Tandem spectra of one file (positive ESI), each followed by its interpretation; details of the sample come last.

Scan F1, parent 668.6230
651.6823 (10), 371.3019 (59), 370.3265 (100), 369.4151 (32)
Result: Tentative composition C45H80NO2+. What was isolated is the M+2 isotope of that ion. Retention time: 28.5 min.

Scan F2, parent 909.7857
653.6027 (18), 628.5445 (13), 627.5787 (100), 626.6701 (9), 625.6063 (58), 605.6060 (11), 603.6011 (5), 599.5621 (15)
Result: Ion formula C57H106NaO6+; adduct and structure open. A better scan would help confirm this. Retention time: 28.6 min.

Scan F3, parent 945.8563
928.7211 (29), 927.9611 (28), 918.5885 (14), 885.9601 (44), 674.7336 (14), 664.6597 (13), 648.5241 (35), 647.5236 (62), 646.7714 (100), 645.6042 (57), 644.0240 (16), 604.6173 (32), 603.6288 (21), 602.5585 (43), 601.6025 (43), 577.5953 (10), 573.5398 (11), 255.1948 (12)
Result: Tentative composition C59H113N2O6+. Another ion of the same compound would help confirm this. Retention time: 28.6 min.

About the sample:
Instrument: LTQ Velos ETD
Sample: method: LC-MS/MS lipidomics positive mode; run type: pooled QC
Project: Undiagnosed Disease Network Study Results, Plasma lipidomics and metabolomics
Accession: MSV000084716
